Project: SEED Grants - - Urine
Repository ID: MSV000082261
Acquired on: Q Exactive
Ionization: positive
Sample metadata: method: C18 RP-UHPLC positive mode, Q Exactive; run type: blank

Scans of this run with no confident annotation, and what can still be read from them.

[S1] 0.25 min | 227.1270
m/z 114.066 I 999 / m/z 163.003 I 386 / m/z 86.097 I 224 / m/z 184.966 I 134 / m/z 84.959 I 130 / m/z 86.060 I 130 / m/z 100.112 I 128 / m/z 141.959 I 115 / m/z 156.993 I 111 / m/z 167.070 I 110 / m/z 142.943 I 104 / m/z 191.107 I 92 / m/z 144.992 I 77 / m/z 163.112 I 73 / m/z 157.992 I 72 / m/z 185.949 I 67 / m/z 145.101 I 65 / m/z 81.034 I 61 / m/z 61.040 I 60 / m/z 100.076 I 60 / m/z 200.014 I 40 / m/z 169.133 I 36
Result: Possibly a dimer of the ion at 114.066. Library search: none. No confident formula. Small ions: 163.112 C11H15O+, 114.066 C4H8N3O+, 86.097 C5H12N+, 81.034 C5H5O+. Possible markers: 86.097 (leucine or isoleucine immonium).

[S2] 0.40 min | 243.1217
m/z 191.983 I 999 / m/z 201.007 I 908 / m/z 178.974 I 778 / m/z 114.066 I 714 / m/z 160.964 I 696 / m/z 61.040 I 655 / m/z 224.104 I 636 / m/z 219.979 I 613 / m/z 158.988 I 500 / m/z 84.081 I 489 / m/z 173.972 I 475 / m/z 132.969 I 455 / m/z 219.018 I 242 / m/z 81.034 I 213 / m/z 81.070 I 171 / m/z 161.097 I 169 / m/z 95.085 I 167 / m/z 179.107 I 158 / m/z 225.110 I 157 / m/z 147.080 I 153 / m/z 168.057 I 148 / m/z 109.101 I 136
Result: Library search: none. No confident formula. Losses from the precursor: CH2O2 + H2O to 179.107, C6H10O5 to 81.070. Small ions: 114.066 C4H8N3O+, 109.101 C8H13+, 95.085 C7H11+, 84.081 C5H10N+, 81.070 C6H9+, 81.034 C5H5O+. Possible markers: 84.081 (lysine or pipecolate immonium).

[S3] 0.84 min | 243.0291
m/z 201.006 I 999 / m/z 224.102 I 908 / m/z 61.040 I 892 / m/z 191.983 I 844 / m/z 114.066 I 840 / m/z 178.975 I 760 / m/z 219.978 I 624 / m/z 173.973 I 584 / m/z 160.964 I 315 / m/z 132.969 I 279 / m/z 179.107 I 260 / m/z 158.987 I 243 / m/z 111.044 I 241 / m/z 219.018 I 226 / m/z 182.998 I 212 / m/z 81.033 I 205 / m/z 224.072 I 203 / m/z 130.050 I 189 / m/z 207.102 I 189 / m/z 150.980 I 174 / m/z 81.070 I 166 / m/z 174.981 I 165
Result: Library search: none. No confident formula.

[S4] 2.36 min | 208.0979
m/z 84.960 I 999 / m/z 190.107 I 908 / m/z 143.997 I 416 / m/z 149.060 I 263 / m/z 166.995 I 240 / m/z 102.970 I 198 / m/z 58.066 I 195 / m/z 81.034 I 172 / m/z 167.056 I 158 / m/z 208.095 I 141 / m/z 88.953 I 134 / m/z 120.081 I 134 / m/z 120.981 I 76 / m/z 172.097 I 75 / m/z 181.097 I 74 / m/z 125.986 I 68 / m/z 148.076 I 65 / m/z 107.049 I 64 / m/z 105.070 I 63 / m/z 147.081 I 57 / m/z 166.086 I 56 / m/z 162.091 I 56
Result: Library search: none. No confident formula. Small ions: 120.081 C8H10N+, 105.070 C8H9+, 81.034 C5H5O+, 58.066 C3H8N+.

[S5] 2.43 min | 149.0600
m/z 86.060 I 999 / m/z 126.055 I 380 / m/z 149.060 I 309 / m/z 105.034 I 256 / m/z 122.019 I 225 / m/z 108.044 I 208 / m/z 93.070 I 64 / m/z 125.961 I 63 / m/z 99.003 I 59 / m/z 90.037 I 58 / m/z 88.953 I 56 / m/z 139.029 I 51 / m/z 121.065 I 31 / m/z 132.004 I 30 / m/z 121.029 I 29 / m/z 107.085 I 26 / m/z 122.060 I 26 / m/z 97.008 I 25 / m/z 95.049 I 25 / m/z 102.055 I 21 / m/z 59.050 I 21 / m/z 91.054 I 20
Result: Ion formula C9H9O2+; adduct and structure open. This scan alone may not settle the call. Some main peaks are unassigned, so the spectrum may be mixed.

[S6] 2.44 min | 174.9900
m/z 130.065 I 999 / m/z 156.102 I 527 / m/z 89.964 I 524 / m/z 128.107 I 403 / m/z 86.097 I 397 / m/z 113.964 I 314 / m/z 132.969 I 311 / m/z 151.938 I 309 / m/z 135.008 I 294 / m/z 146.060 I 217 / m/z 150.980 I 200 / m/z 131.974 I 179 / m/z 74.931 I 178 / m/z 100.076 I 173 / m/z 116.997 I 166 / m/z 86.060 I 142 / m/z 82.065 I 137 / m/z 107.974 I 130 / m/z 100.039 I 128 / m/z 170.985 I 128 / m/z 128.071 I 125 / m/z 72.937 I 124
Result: Likely inorganic or metal-containing ion. Confidence 0.80.

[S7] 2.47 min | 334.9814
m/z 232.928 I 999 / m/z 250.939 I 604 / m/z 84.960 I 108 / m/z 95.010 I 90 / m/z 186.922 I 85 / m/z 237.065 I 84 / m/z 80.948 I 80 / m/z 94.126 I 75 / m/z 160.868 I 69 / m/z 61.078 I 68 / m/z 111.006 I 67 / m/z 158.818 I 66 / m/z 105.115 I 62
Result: Likely inorganic or metal-containing ion. Confidence 0.80.

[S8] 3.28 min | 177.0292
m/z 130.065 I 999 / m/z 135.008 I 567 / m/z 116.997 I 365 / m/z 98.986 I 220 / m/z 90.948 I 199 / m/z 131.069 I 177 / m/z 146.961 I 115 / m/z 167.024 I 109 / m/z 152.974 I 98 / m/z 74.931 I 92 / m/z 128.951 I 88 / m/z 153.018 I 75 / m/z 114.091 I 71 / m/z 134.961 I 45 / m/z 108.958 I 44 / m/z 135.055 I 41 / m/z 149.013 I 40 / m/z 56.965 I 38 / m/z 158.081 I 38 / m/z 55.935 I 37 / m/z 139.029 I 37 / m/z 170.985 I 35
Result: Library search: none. No confident formula.

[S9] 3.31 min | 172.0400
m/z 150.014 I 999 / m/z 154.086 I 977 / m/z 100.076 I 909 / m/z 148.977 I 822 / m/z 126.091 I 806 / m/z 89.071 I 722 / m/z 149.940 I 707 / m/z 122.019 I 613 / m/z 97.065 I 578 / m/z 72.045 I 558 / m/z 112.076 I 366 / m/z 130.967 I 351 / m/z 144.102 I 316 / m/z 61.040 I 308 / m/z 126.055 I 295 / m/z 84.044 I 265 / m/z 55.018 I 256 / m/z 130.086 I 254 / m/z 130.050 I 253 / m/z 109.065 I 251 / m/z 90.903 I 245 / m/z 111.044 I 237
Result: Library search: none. No confident formula. Small ions: 109.065 C7H9O+, 97.065 C6H9O+.

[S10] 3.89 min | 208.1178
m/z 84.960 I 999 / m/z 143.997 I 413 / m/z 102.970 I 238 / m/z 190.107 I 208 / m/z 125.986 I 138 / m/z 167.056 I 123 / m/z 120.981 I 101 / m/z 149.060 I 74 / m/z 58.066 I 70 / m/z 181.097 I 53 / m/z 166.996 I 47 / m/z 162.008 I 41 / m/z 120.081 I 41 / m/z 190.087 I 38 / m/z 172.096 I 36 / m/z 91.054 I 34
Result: Best ion formula, uncertain: C8H18NO5+. Another ion of the same compound would help confirm this. Some main peaks are unassigned, so the spectrum may be mixed.

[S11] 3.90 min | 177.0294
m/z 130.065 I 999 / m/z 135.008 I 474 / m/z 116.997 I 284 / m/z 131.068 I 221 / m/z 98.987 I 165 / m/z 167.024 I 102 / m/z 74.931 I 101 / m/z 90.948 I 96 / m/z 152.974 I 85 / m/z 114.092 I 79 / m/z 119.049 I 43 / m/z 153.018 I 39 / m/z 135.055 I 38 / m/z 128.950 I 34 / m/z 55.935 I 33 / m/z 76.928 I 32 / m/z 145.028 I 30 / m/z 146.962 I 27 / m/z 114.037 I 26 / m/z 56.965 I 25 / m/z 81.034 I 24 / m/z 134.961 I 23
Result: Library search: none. No confident formula.

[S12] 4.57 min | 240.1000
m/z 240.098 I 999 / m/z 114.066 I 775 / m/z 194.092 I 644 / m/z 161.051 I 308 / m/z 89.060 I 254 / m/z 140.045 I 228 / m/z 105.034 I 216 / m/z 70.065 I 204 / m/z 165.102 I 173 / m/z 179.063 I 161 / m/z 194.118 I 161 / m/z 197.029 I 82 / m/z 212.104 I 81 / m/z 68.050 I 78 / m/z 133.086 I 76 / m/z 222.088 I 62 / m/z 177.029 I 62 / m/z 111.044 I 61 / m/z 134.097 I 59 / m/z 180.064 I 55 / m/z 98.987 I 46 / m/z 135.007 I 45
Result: Likely formula C10H13N3O4 ([M+H]+, ion C10H14N3O4+). Confidence 0.73.
Peak formulas, by exact mass: 240.098: C10H14N3O4+ precursor | 222.088: C10H12N3O3+ | 194.092: C9H12N3O2+ | 177.029: C8H5N2O3+ | 165.102: C9H13N2O+ | 140.045: C5H6N3O2+ | 134.097: C9H12N+ | 114.066: C4H8N3O+ | 111.044: C6H7O2+ | 105.034: C7H5O+ | 89.060: C4H9O2+ | 70.065: C4H8N+ | 68.050: C4H6N+

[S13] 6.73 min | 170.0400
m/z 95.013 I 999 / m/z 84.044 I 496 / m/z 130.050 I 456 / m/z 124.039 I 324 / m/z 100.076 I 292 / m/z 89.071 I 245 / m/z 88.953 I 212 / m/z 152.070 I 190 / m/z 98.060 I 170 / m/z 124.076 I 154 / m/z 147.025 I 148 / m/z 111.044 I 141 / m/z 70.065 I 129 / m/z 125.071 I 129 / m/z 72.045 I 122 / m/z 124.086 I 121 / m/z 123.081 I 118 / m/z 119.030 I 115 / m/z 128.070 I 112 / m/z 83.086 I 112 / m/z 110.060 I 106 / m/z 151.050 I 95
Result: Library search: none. No confident formula. Small ions: 111.044 C6H7O2+, 110.060 C6H8NO+, 95.013 C5H3O2+, 84.044 C4H6NO+, 70.065 C4H8N+. Possible markers: 84.044 (glutamate or glutamine fragment).

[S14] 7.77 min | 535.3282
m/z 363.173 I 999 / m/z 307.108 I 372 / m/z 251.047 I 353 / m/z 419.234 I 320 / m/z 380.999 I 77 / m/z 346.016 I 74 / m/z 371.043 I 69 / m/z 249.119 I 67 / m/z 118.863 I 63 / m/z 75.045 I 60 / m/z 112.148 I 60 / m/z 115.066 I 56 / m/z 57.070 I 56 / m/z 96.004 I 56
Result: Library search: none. No confident formula. Small ions: 75.045 C3H7O2+, 57.070 C4H9+.

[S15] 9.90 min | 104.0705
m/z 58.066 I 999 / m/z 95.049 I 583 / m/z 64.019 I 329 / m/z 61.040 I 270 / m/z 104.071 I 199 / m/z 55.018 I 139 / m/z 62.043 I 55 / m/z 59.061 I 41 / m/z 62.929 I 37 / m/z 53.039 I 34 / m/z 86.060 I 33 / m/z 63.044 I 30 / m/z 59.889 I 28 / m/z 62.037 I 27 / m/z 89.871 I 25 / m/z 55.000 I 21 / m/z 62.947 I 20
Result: Likely formula C4H9NO2 ([M+H]+, ion C4H10NO2+).

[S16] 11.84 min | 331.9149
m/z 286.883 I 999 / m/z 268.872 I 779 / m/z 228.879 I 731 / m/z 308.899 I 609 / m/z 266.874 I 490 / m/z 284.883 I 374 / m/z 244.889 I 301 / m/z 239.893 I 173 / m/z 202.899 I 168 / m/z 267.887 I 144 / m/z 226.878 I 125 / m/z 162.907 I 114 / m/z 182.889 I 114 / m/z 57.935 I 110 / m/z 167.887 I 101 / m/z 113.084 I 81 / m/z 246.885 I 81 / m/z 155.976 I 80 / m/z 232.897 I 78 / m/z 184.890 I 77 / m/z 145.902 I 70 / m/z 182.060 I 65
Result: Likely inorganic or metal-containing ion. Confidence 0.80.

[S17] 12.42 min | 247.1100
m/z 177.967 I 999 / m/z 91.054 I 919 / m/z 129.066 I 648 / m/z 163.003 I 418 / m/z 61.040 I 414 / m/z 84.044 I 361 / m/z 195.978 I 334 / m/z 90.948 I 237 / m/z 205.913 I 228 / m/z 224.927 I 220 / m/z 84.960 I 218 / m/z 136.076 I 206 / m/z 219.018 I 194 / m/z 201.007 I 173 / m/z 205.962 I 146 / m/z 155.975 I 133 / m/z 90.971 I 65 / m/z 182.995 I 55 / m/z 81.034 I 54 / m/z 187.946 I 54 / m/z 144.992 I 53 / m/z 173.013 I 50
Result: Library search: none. No confident formula. Small ions: 129.066 C5H9N2O2+, 91.054 C7H7+, 84.044 C4H6NO+, 81.034 C5H5O+. Possible markers: 91.054 (benzyl or tropylium), 84.044 (glutamate or glutamine fragment).
